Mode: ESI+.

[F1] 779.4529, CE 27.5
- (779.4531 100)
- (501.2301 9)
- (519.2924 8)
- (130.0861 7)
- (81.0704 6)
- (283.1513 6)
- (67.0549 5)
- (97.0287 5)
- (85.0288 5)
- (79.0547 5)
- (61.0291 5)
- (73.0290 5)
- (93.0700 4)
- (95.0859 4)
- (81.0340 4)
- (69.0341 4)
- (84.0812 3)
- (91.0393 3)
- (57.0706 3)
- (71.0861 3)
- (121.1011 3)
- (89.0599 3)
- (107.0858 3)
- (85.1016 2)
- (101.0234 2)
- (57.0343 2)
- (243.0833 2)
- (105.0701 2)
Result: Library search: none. No confident formula. Fragments with one fitting formula: 130.0861 C6H12NO2+, 121.1011 C9H13+, 107.0858 C8H11+, 105.0701 C8H9+, 101.0234 C4H5O3+, 97.0287 C5H5O2+, 95.0859 C7H11+, 93.0700 C7H9+, 91.0393 C3H7O3+, 89.0599 C4H9O2+, 85.1016 C6H13+, 85.0288 C4H5O2+, 84.0812 C5H10N+, 81.0704 C6H9+, 81.0340 C5H5O+, 79.0547 C6H7+, 73.0290 C3H5O2+, 71.0861 C5H11+, 69.0341 C4H5O+, 67.0549 C5H7+. Often a marker: 89.0599 (polyethylene glycol unit), 84.0812 (lysine or pipecolate immonium); isomers are possible.

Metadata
Source given for the study: Pithecellobium dulce
MS platform: Q Exactive
Dataset: Reference metabolome of Pithecellobium dulce, several tissues, redundant spectra removed
